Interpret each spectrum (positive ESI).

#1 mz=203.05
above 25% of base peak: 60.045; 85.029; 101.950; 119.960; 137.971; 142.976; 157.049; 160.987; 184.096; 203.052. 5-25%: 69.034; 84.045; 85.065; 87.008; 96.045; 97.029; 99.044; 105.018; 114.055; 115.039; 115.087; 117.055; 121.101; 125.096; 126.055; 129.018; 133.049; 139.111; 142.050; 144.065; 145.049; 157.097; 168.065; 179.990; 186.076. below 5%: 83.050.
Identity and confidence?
Fragments with one fitting formula: 144.065 C6H10NO3+, 142.050 C6H8NO3+, 126.055 C6H8NO2+, 117.055 C5H9O3+, 115.087 C5H11N2O+, 115.039 C5H7O3+, 114.055 C5H8NO2+, 99.044 C5H7O2+, 97.029 C5H5O2+, 96.045 C5H6NO+, 87.008 C3H3O3+, 85.029 C4H5O2+. Elutes at 311 s.

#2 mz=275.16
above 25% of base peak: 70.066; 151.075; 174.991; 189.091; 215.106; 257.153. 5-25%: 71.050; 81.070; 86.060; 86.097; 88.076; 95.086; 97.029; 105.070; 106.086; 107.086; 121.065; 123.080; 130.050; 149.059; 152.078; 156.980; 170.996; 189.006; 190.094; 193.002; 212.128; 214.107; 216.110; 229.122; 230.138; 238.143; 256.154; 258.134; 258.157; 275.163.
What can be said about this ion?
Fragments with one fitting formula: 130.050 C5H8NO3+, 123.080 C8H11O+, 121.065 C8H9O+, 107.086 C8H11+, 106.086 C4H12NO2+, 105.070 C8H9+, 97.029 C5H5O2+, 95.086 C7H11+, 88.076 C4H10NO+. Elutes at 301 s.

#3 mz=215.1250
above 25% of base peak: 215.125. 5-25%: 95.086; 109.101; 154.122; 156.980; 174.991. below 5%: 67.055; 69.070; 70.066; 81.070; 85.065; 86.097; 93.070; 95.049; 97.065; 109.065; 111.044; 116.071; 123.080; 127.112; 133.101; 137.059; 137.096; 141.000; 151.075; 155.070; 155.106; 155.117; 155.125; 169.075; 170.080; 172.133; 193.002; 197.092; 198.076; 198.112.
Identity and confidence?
Fragments with one fitting formula: 155.117 C8H15N2O+, 155.070 C8H11O3+. Elutes at 305 s.

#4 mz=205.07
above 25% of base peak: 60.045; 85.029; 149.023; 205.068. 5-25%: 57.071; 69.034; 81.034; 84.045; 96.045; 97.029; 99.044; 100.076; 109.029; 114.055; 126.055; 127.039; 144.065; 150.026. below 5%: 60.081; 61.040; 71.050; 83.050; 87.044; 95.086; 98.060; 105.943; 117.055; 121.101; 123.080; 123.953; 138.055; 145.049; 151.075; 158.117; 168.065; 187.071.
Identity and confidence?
Fragments with one fitting formula: 144.065 C6H10NO3+, 127.039 C6H7O3+, 126.055 C6H8NO2+, 114.055 C5H8NO2+, 100.076 C5H10NO+, 99.044 C5H7O2+, 97.029 C5H5O2+, 96.045 C5H6NO+. Elutes at 313 s.

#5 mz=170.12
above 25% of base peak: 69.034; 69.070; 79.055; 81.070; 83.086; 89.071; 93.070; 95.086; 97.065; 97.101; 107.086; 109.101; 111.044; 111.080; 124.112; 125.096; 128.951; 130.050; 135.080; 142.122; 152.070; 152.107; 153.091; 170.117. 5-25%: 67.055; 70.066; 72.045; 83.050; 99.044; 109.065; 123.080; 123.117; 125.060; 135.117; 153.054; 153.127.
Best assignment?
Unassigned. Elutes at 306 s.

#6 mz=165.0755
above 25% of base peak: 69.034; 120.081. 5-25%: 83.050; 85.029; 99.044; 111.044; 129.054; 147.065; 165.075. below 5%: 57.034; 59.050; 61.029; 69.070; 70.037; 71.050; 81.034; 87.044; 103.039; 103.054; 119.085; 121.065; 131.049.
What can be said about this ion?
Fragments with one fitting formula: 147.065 C6H11O4+, 99.044 C5H7O2+. Elutes at 302 s.

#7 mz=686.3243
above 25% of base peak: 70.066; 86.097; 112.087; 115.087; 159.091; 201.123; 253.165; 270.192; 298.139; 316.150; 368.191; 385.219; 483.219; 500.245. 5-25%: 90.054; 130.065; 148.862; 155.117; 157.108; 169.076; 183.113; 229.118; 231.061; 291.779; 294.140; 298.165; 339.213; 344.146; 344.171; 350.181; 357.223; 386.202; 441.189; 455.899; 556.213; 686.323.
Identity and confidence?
Fragments with one fitting formula: 159.091 C10H11N2+, 157.108 C6H13N4O+, 155.117 C8H15N2O+, 130.065 C9H8N+, 115.087 C5H11N2O+, 112.087 C5H10N3+. Possible markers: 159.091 (tryptophan immonium). Elutes at 304 s.

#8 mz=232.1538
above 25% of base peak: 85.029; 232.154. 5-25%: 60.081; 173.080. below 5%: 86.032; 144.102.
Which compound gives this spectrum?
Fragments with one fitting formula: 173.080 C8H13O4+, 85.029 C4H5O2+. Possible markers: 85.029 (the acylcarnitine marker). Elutes at 299 s.

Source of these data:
Species: Aspergillus wentii
Mass spectrometer: Q Exactive
Dataset: FAC-MS A terreus
